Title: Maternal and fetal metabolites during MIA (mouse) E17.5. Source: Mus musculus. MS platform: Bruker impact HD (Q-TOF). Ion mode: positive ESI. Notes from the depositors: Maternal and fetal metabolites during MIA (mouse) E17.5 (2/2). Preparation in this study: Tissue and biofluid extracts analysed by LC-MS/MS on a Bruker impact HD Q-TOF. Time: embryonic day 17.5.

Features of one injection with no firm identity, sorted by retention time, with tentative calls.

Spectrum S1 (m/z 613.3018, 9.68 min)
• 610.342   12
• 426.327   4
• 425.327   5
• 328.172   18
• 327.169   100 <C19H23N2O3+>
• 300.146   4
• 299.135   11
• 240.122   3
• 239.116   8 <C15H15N2O+>
-> Likely formula C35H40N4O6 ([M+H]+, ion C35H41N4O6+). Likely class: Tetrapyrroles and derivatives. Confidence 0.79.
Possible structures for C35H40N4O6 [M+H]+ (probability): C=CC1=C(C)C(=C(C)c2[nH]c(C(C)c3[nH]c(C=C4NC(=O)C(C)=C4C=C)c(C)c3CCC(=O)O)c(CCC(=O)O)c2C)NC1=O (17%); none of these (83%)

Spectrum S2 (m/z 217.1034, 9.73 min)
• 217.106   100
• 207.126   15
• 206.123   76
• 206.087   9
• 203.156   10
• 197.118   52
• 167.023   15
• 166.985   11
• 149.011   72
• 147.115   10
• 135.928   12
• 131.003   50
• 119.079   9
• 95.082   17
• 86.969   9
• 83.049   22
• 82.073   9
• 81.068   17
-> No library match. Formula: undetermined.

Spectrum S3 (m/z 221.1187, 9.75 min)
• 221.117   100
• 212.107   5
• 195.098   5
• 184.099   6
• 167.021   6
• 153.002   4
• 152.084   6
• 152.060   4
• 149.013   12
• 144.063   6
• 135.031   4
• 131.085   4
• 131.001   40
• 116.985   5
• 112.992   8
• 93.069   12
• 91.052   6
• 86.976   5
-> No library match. Formula: undetermined. By mass alone: 131.085 C10H11+.

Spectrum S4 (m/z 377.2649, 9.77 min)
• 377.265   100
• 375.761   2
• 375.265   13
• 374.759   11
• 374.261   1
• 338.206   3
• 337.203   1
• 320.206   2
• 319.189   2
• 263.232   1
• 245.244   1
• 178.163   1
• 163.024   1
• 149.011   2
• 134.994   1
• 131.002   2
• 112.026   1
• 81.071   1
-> The ion is C21H38NaO4+. This ion alone may not settle the call.

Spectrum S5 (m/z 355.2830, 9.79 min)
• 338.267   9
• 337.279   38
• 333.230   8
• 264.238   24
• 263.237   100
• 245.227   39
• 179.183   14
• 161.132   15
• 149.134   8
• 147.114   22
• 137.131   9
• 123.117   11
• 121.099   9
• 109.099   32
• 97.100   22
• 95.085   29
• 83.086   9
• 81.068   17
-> A weak lead: MG 18:2, C21H38O4, [M+H]+.

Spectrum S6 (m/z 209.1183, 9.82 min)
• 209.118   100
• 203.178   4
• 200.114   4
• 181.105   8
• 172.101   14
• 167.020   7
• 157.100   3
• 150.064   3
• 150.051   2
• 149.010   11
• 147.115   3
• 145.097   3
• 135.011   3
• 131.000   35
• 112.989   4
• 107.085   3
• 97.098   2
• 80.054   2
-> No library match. Formula: undetermined. By mass alone: 157.100 C12H13+.

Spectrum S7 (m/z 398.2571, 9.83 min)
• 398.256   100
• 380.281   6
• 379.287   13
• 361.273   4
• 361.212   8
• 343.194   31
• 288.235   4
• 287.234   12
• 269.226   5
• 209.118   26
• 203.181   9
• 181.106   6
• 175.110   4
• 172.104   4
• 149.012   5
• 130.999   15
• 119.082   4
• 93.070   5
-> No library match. Formula: undetermined. By mass alone: 93.070 C7H9+.

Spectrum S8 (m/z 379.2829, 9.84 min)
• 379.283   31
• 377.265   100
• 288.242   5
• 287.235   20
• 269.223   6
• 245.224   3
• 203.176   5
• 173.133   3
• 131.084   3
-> The ion is C23H39O4+.

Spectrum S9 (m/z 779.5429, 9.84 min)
• 587.900   4
• 402.268   24
• 401.266   100
• 398.260   8
• 184.072   11 <C9H12O4+•>
-> A weak lead: MG 20:4, C23H38O4, [2M+Na]+. This ion alone may not settle the call. Confidence 0.53.

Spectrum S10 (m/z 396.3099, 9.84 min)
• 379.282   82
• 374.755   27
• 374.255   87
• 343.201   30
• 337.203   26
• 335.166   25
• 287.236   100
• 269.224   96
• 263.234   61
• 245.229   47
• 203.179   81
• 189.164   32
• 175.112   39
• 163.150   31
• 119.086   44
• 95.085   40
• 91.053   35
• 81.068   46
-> The ion is C23H42NO4+.

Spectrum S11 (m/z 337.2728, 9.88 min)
• 337.272   100 <C21H37O3+ (precursor)>
• 263.233   3
• 193.157   2 <C13H21O+ (loss of C8H16O2)>
• 169.127   1
• 149.130   2
• 137.133   1
• 135.115   2 <C10H15+>
• 133.101   1 <C10H13+>
• 123.116   4 <C9H15+>
• 121.098   2
• 119.085   3 <C9H11+>
• 111.118   2
• 109.099   5
• 107.084   3 <C8H11+>
• 97.099   2
• 95.083   2
• 83.085   3 <C6H11+>
• 81.069   10 <C6H9+>
-> Likely formula C21H38O4 ([M+H-H2O]+, ion C21H37O3+). Confidence 0.82.

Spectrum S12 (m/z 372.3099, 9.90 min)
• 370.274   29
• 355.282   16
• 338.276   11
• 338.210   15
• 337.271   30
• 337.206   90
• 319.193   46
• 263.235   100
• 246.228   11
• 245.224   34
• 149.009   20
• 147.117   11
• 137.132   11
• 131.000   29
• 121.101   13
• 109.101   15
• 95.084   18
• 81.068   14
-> Likely formula C21H38O4 ([M+NH4]+, ion C21H42NO4+).

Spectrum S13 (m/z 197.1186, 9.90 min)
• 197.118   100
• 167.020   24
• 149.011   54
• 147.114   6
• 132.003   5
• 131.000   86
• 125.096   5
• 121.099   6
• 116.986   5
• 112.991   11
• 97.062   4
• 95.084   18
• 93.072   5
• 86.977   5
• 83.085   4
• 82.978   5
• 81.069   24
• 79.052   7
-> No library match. Formula: undetermined. By mass alone: 125.096 C8H13O+.

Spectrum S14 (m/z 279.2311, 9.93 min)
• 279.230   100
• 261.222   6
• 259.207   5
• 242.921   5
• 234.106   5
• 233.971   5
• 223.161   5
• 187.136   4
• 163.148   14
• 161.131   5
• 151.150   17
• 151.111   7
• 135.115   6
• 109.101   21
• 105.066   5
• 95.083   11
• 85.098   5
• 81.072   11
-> The ion is C18H31O2+.

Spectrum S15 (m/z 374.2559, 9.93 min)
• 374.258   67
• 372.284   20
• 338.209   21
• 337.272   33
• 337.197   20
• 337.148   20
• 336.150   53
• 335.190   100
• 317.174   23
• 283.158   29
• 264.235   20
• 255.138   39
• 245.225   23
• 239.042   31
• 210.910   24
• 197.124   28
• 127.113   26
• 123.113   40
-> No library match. Formula: undetermined.

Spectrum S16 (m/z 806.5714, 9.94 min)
• 806.571   32 <C46H81NO8P+ (precursor)>
• 803.524   4
• 623.503   11
• 283.998   4
• 186.078   3
• 185.074   5
• 184.072   100 <C5H15NO4P+>
• 146.982   6
• 124.999   4 <C2H6O4P+>
• 86.096   4
-> Likely formula C46H80NO8P ([M+H]+, ion C46H81NO8P+). Likely class: Glycerophospholipids. Confidence 0.80.

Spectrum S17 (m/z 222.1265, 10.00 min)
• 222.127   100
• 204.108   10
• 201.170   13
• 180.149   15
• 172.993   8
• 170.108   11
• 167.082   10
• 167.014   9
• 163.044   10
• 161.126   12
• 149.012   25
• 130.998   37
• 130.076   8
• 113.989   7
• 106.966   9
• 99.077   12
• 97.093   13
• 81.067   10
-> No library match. Formula: undetermined.

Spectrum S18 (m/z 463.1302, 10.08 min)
• 447.297   13
• 371.095   27 <C20H18FNO3S+•>
• 354.273   13
• 345.204   16
• 339.297   13
• 301.062   25
• 300.064   19
• 299.056   100
• 297.087   36
• 285.006   20 <C12H6F3NO2S+•>
• 282.053   16
• 281.051   64
• 267.005   19
• 225.041   56
• 224.058   14
• 223.063   85
• 209.005   13
• 137.130   16
-> Ion formula probably C23H22F3N2O3S+. Confidence 0.53.

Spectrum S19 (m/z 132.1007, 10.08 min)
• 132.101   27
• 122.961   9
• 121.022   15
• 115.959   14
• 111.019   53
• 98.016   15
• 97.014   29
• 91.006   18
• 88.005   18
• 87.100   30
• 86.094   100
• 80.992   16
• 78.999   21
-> Ion formula probably C6H14NO2+. A better scan would help confirm this. Much of the strong signal is not assigned to this ion.

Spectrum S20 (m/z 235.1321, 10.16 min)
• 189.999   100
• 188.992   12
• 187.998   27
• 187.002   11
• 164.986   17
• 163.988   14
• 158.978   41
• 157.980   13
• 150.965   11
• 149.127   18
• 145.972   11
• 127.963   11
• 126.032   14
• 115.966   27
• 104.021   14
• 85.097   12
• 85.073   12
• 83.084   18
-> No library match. Formula: undetermined. By mass alone: 83.084 C6H11+.

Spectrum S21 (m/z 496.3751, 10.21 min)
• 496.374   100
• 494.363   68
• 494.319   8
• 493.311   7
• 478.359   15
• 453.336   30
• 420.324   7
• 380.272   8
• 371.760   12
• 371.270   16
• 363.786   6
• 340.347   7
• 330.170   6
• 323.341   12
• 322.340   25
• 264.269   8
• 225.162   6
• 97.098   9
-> Ion formula probably C25H55NO6P+. A better scan would help confirm this.

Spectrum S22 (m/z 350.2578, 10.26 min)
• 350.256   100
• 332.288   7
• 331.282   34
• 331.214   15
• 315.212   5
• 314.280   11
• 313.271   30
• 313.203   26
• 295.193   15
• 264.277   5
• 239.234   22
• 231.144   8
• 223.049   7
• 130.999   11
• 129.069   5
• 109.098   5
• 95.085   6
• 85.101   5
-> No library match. Formula: undetermined. Losses from the precursor: HCl to 314.280. By mass alone: 129.069 C10H9+, 95.085 C7H11+, 85.101 C6H13+.

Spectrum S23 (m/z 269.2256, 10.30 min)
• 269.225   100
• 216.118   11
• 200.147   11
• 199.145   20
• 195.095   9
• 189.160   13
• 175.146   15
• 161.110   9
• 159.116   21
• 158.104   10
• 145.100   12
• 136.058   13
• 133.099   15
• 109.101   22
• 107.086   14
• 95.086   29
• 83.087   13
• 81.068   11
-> Ion formula probably C20H29+.

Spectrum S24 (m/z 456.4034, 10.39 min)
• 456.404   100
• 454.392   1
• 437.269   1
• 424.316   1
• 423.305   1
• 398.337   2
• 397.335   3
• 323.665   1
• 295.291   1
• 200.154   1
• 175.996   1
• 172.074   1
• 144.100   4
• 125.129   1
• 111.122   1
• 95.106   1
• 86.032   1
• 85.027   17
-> Ion formula probably C27H54NO4+.

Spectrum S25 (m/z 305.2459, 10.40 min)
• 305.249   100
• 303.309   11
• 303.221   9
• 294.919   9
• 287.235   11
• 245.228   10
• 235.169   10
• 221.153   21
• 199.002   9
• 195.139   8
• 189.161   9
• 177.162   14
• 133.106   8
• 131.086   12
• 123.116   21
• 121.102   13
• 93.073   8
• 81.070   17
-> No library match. Ranked ion formulas (unconfirmed): C20H33O2+ (score 0.78, explains 40%). If right, neutral C20H32O2, [M+H]+. If C20H33O2+: fragments: 287.235 C20H31O+, 235.169 C15H23O2+, 221.153 C14H21O2+, 177.162 C13H21+, 123.116 C9H15+, 81.070 C6H9+. Losses from the precursor: H2O to 287.235.
